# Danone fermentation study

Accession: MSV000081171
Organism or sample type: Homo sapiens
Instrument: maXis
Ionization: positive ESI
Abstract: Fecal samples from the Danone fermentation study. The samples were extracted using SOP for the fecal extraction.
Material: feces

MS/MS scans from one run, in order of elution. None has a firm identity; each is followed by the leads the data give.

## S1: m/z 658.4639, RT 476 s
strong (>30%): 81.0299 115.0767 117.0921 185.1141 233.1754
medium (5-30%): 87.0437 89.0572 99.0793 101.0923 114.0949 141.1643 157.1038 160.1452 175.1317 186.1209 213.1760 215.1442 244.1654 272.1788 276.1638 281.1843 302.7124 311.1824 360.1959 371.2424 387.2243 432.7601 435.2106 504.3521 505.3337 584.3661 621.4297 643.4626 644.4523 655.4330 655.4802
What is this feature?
Low-mass fragments fit 141.1643 C10H21+, 87.0437 C4H7O2+. No confident formula. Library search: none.

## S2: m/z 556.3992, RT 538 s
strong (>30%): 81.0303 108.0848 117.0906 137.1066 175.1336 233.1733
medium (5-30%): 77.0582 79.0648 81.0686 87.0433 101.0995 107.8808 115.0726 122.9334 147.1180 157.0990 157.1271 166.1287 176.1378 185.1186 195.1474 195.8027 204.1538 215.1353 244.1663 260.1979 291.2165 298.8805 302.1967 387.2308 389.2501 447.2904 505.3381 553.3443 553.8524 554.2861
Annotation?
Low-mass fragments fit 137.1066 C8H13N2+, 87.0433 C4H7O2+. No confident formula. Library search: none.

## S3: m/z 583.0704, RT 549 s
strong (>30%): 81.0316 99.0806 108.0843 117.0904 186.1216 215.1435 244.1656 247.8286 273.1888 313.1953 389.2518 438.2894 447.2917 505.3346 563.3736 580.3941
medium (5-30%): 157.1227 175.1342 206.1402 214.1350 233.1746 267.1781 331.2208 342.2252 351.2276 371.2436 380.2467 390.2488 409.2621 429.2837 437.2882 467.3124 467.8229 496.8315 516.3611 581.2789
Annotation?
Low-mass fragments fit 157.1227 C9H17O2+, 99.0806 C6H11O+. No confident formula. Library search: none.

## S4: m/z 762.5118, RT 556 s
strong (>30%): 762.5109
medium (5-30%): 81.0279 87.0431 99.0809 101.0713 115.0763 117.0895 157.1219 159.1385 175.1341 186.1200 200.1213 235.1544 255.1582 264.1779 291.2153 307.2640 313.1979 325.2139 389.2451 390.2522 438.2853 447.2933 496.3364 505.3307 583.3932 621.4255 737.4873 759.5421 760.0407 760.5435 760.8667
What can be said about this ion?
Low-mass fragments fit 159.1385 C9H19O2+, 101.0713 C4H9N2O+, 99.0809 C6H11O+, 87.0431 C4H7O2+. No confident formula. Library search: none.

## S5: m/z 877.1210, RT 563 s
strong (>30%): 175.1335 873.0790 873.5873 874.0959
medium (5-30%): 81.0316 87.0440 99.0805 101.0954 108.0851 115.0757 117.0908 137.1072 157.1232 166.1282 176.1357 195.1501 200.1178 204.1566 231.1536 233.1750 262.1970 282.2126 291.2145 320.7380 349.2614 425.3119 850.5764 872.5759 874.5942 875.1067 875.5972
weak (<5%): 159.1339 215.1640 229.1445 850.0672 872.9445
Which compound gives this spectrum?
Low-mass fragments fit 137.1072 C8H13N2+, 115.0757 C6H11O2+, 99.0805 C6H11O+, 87.0440 C4H7O2+. No confident formula. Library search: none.

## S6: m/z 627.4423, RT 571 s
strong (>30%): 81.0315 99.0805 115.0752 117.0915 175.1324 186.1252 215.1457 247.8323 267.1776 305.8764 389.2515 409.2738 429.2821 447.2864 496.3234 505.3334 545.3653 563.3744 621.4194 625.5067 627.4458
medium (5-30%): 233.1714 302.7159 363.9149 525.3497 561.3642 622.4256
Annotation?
Low-mass fragments fit 117.0915 C6H13O2+, 99.0805 C6H11O+. No confident formula. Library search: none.

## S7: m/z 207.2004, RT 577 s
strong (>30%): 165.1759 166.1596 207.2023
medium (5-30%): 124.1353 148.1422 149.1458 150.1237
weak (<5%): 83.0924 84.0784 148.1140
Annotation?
Low-mass fragments fit 166.1596 C11H20N+. No confident formula. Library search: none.

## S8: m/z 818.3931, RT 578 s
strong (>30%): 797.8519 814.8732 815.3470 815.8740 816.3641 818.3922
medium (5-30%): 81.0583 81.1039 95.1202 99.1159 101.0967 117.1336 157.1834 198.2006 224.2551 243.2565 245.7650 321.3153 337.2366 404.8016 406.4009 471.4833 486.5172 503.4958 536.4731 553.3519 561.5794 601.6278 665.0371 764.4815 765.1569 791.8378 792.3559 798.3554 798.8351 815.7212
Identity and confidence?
Low-mass fragments fit 101.0967 C6H13O+, 99.1159 C7H15+. No confident formula. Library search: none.

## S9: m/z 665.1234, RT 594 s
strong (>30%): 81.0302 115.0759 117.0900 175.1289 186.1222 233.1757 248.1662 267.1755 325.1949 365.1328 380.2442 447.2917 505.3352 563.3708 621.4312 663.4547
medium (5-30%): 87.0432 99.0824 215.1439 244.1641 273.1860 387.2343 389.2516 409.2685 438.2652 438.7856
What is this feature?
Low-mass fragments fit 115.0759 C6H11O2+, 87.0432 C4H7O2+. No confident formula. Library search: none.

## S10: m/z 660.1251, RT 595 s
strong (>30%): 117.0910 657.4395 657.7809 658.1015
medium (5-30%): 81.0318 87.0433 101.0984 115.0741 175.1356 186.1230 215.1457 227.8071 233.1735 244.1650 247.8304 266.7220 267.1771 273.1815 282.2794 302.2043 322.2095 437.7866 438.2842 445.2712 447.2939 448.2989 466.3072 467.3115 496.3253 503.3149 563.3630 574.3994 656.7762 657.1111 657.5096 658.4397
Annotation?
Low-mass fragments fit 117.0910 C6H13O2+, 87.0433 C4H7O2+. No confident formula. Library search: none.

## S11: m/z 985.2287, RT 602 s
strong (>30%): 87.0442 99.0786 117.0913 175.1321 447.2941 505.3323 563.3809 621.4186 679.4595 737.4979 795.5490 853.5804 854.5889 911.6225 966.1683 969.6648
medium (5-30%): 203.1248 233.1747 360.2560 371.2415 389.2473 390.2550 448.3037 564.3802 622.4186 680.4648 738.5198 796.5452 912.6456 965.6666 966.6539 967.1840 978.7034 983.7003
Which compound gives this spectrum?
Low-mass fragments fit 117.0913 C6H13O2+, 87.0442 C4H7O2+. No confident formula. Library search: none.

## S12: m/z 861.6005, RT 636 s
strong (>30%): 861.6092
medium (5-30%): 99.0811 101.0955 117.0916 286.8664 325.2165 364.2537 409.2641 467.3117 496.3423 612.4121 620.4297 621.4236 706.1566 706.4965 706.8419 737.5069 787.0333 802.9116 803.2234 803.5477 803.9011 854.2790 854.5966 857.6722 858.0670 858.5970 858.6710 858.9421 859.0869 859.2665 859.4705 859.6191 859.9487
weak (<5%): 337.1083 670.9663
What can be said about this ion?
Low-mass fragments fit 117.0916 C6H13O2+, 99.0811 C6H11O+. No confident formula. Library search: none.

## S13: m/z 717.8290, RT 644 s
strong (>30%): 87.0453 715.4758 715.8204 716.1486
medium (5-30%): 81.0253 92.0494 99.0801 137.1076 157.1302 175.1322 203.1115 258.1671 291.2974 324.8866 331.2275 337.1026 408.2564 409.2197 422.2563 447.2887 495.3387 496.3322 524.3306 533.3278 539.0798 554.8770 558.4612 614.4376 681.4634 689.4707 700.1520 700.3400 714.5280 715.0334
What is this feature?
Low-mass fragments fit 137.1076 C8H13N2+, 92.0494 C6H6N+. No confident formula. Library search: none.

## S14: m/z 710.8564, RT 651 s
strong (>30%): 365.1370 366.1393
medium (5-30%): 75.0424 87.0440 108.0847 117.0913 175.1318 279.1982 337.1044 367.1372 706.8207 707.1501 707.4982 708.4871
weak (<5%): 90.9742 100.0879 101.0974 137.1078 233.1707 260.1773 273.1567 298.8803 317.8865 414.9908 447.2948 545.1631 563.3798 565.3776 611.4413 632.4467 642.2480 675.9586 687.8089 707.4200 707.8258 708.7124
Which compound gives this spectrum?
Low-mass fragments fit 117.0913 C6H13O2+, 87.0440 C4H7O2+. No confident formula. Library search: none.

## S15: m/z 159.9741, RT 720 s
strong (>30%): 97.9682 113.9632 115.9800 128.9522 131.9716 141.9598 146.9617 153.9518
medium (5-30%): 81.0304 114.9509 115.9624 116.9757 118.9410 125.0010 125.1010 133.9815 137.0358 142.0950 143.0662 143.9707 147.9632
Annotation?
Likely inorganic or metal-containing ion. (p = 0.65)
